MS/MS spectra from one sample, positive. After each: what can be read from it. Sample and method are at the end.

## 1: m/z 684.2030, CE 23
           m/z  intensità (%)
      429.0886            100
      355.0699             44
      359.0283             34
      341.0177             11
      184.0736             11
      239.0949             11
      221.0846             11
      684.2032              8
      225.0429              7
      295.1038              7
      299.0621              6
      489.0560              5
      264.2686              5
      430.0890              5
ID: Reads as siloxane background ion. Retention time: 6.9 min.

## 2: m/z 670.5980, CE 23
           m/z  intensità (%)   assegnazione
      102.1277            100      C6H16N+
       74.9723             10
      105.0087             10
      599.4078             10
      281.1050             10
      245.7797              9
ID: Best ion formula, uncertain: C40H80NO6+. A better scan would help confirm this. Retention time: 7.1 min.

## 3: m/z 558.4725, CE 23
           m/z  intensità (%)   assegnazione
      369.2996            100 C22H41O4+ loss of C10H23NO2
      397.3313            100 C24H45O4+ loss of C8H19NO2
      313.9604             31
       77.0247             30
       66.0525             29
       89.0597             26
      124.1137             26
ID: Best ion formula, uncertain: C32H64NO6+. Retention time: 6.8 min.

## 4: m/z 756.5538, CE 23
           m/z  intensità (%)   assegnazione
      184.0732            100   C5H15NO4P+
      756.5539             21    precursor
ID: Probably PC 34:3, C42H78NO8P, as [M+H]+. A better scan would help confirm this. Retention time: 6.8 min.

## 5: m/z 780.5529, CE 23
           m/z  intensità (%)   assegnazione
      184.0731            100   C5H15NO4P+
      780.5521             20    precursor
ID: C44H79NO8P+; most likely C44H78NO8P as [M+H]+. No structure assigned. Retention time: 7.0 min.

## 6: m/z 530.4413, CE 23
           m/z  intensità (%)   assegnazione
      266.1750            100   C15H24NO3+
      369.2999             71 C22H41O4+ loss of C8H19NO2
      498.3926             15
      234.1484             10   C14H20NO2+
      341.2693             10 C20H37O4+ loss of C10H23NO2
       65.0202              7
      100.1394              7
       71.9746              7
       94.9921              6
ID: Best ion formula, uncertain: C30H60NO6+. Retention time: 7.0 min.

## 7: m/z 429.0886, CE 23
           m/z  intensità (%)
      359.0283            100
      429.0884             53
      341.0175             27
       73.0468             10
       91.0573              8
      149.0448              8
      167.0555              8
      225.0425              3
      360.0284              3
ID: Reads as siloxane background ion. Retention time: 6.9 min.

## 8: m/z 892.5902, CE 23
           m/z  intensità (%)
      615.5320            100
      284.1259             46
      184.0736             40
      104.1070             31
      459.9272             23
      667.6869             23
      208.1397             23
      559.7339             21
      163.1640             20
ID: Best ion formula, uncertain: C46H87NO13P+. Another ion of the same compound would help confirm this. Retention time: 6.7 min.

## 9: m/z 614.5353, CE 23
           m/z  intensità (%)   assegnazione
      102.1275            100
      327.2896             34    C20H39O3+
      357.0688             20
      451.4238             20
      183.8656             20
      124.1221             18
      121.8620             18
      174.8641             17
ID: Best ion formula, uncertain: C36H72NO6+. A better scan would help confirm this. Retention time: 6.9 min.

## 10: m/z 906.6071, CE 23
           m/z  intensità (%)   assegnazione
      629.5497            100    C41H73O4+
      429.0893             99
      184.0736             55   C5H15NO4P+
      104.1072             47
      355.0694             46
      725.5601             43  C45H75NO6+•
      286.9908             38   C9H5NO10+•
      430.0897             34
      302.1366             31  C10H25NO7P+
      359.0278             26
      666.4787             22
      622.9433             21
      319.1273             19
ID: Best ion formula, uncertain: C47H89NO13P+. Retention time: 6.9 min.

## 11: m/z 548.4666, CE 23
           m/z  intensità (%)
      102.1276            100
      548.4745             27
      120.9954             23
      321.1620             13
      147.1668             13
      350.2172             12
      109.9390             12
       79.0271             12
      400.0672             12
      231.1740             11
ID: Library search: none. Ranked ion formulas (unconfirmed): C34H62NO4+ (score 0.31, explains 34%). Retention time: 6.9 min.

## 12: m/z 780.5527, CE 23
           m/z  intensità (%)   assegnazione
      184.0733            100   C5H15NO4P+
      780.5527             18    precursor
      595.5538              3
ID: C44H79NO8P+; most likely C44H78NO8P as [M+H]+. No structure assigned. Retention time: 6.8 min.

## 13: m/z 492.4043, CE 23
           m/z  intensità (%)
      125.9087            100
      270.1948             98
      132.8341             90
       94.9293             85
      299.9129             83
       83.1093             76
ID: Best ion formula, uncertain: C30H54NO4+. A better scan would help confirm this. Some main peaks are unassigned, so the spectrum may be mixed. Retention time: 6.8 min.

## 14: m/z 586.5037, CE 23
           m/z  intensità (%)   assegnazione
      425.3621            100 C26H49O4+ loss of C8H19NO2
      397.3309             88 C24H45O4+ loss of C10H23NO2
       89.0597             33
      369.2986             25
      133.0857             23
      217.1106             19
      183.1548             19
       65.9142             19
      106.0490             19
      570.4156             19
      410.5025             18
      574.8595             18
      263.0497             18
      231.7417             17
ID: C34H68NO6+; most likely C34H64O6 as [M+NH4]+. No structure assigned. Class: Glycerolipids. Retention time: 6.8 min.

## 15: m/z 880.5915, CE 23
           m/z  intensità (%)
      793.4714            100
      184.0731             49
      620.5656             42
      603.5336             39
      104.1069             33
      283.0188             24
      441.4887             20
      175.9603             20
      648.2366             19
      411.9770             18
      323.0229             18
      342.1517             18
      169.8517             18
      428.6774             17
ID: Best ion formula, uncertain: C45H87NO13P+. A better scan would help confirm this. Retention time: 6.9 min.

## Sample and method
Species: Homo sapiens
MS platform: Thermo Orbitrap Exploris 240
Material: cultured fibroblast cells
Treatment: mock infection
Time: 24 hours post infection
Strain: HFF-hTERT fibroblasts
Sample: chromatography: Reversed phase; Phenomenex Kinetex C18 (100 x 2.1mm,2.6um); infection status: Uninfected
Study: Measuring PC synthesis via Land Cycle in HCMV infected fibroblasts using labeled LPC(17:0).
